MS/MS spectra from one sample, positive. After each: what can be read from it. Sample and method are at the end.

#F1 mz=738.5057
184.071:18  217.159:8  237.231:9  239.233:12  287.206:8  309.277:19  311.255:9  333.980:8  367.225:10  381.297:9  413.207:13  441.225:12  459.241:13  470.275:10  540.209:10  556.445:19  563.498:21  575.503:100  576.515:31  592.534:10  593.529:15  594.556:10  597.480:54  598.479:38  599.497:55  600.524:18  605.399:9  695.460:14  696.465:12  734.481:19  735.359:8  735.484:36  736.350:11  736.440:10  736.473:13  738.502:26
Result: Ion formula probably C41H73NO8P+. It comes off at 8.5 min.

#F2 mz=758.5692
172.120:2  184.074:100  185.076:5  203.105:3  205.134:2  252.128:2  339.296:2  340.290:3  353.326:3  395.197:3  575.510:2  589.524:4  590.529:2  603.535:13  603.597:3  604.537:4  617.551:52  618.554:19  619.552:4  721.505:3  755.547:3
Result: Composition C42H81NO8P+; not identified further. This scan alone may not settle the call. It comes off at 8.5 min.

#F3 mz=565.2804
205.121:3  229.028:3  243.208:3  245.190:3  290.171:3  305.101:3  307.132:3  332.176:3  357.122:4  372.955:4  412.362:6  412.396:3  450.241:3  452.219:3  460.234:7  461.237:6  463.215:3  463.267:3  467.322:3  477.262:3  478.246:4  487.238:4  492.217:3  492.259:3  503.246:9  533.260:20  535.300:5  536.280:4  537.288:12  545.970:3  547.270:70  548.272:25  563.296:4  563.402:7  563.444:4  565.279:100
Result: Ion formula probably C34H37N4O4+. It comes off at 8.6 min.
Peaks: 565.279 = precursor; 547.270 = C34H35N4O3+ (loss of H2O); 537.288 = C33H37N4O3+ (loss of CO); 492.217 = C32H30NO4+ (loss of C2H7N3); 487.238 = C33H31N2O2+ (loss of CH6N2O2); 478.246 = C31H32N3O2+ (loss of C3H5NO2); 450.241 = C31H32NO2+; 357.122 = C22H17N2O3+; 332.176 = C21H22N3O+; 307.132 = C20H19O3+

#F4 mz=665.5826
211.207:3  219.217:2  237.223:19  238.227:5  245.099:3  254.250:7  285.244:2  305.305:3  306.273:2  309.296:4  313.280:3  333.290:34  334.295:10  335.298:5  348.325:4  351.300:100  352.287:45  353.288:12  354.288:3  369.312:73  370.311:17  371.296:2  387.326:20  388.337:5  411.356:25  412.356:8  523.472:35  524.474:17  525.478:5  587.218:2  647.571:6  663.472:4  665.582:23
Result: Ion C40H77N2O5+, likely [M+H]+ of C40H76N2O5; structure open. It comes off at 8.7 min.
Peaks: 665.582 = precursor; 647.571 = C40H75N2O4+ (loss of H2O); 523.472 = C33H63O4+; 411.356 = C24H47N2O3+; 369.312 = C21H41N2O3+; 352.287 = C24H36N2+•; 351.300 = C21H39N2O2+; 348.325 = C23H42NO+; 333.290 = C21H37N2O+
Ranked candidates for C40H76N2O5 [M+H]+: CCCCCCCCCCCCCC(CC(=O)NC(CCCN)C(=O)O)OC(=O)CCCCCCCCCC1CC1CCCCCC (0.25); CCCCCCCCCC=CCCCCCCCC(=O)OC(CCCCCCCC)CCCCCCC(=O)NC(CCCN)C(=O)O (0.24); other (0.51)

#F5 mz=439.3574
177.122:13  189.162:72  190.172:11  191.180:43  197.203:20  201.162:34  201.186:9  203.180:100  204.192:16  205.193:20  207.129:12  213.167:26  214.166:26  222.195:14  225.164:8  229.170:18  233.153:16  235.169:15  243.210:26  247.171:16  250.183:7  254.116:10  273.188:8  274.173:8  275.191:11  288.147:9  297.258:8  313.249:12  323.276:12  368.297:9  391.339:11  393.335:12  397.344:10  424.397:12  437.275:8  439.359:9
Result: Ion formula probably C30H47O2+. It comes off at 8.7 min.

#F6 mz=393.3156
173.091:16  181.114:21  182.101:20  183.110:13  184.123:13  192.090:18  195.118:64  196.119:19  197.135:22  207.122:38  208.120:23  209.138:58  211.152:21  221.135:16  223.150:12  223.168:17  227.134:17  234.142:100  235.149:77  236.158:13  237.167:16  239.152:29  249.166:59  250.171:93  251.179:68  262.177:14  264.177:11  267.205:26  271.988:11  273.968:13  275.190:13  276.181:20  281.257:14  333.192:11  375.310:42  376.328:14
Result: Ion formula probably C28H41O+. This scan alone may not settle the call. Some main peaks are unassigned, so the spectrum may be mixed. It comes off at 8.8 min.

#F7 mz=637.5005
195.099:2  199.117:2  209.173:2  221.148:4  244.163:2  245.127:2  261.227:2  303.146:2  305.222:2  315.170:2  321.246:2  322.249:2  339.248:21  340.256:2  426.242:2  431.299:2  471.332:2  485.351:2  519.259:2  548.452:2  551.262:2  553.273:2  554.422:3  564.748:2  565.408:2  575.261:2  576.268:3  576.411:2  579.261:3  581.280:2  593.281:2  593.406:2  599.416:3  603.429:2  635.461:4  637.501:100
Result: Ion formula probably C36H70NaO7+. This ion alone may not settle the call. It comes off at 8.8 min.

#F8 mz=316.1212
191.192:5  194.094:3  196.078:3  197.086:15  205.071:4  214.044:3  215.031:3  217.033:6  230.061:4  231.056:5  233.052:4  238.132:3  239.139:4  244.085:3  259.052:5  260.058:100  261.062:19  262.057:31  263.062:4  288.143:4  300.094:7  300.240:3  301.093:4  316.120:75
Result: [M+H]+ of C17H18ClN3O; best candidate, uncertain: Bumetrizole, Cc1cc(-n2nc3ccc(Cl)cc3n2)c(O)c(C(C)(C)C)c1. This scan alone may not settle the call. It comes off at 9.0 min.
Peaks: 316.120 = precursor; 260.058 = C13H11ClN3O+ (loss of C4H8)
Ranked candidates for C17H18ClN3O [M+H]+: Bumetrizole, Cc1cc(-n2nc3ccc(Cl)cc3n2)c(O)c(C(C)(C)C)c1 (0.58); other (0.42)

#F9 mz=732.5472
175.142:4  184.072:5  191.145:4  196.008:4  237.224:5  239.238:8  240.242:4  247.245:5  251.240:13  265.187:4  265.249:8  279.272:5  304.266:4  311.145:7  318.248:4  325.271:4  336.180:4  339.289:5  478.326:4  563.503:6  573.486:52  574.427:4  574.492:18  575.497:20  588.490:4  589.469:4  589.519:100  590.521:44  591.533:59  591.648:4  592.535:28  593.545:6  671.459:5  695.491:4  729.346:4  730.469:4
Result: Ion formula probably C40H77NO8P+. The selected precursor is its M+2 isotope peak. It comes off at 9.1 min.

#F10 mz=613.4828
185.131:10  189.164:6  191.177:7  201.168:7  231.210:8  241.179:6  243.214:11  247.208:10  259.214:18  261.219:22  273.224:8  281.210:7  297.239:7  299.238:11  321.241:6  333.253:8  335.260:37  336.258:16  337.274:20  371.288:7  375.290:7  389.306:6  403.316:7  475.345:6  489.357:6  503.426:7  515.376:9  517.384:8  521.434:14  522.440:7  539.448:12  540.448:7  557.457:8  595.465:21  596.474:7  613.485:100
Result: Composition C39H65O5+; not identified further. This scan alone may not settle the call. It comes off at 9.1 min.

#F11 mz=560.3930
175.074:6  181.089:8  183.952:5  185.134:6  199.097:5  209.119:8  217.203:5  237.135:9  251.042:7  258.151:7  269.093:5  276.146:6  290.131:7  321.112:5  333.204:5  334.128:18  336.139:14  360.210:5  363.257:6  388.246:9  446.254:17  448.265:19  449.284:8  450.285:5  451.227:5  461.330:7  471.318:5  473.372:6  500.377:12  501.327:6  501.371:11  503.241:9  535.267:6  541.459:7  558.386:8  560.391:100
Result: Ion formula probably C31H55NNaO6+. This scan alone may not settle the call. It comes off at 9.2 min.

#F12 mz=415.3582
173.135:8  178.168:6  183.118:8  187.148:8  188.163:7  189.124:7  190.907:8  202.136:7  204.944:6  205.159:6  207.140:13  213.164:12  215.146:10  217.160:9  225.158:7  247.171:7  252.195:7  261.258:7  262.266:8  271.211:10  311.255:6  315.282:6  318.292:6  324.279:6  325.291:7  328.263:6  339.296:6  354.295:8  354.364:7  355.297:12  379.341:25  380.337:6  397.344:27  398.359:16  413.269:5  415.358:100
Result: Composition C28H47O2+; not identified further. This scan alone may not settle the call. It comes off at 9.2 min.

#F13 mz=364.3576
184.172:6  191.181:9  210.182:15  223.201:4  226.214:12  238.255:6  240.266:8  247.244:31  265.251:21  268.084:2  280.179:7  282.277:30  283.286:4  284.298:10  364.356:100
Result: Ion formula probably C24H46NO+. This scan alone may not settle the call. It comes off at 9.2 min.

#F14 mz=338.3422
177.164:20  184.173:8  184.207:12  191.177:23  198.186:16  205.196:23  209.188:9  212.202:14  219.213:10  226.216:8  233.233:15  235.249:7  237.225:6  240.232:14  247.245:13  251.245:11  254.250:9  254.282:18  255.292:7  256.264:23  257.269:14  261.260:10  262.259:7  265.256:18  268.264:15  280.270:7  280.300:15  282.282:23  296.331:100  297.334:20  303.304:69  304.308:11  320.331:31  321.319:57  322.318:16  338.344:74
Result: Losses from the precursor: H2O + NH3 to 303.304, C2H2O to 296.331. It comes off at 9.2 min.

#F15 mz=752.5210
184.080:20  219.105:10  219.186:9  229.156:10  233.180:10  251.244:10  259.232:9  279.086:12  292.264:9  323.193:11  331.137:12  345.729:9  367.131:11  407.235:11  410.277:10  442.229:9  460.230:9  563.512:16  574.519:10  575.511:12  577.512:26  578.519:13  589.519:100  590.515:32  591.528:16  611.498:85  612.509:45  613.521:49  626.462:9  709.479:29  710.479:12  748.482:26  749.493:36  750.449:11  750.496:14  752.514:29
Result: Ion C42H75NO8P+, likely [M+H]+ of C42H74NO8P; structure open. Class: Glycerophospholipids. It comes off at 9.4 min.
Peaks: 752.514 = precursor; 709.479 = C40H70O8P+ (loss of C2H5N); 613.521 = C40H69O4+; 612.509 = C36H71NO4P+; 590.515 = C37H68NO4+; 589.519 = C38H69O4+; 574.519 = C37H68NO3+; 292.264 = C19H34NO+; 219.105 = C16H13N+•

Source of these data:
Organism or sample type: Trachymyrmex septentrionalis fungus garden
Instrument: maXis
Extract: dichloromethane/methanol
Material: fungus garden
Method: C18 reversed phase, ESI, maXis Q-TOF
Project: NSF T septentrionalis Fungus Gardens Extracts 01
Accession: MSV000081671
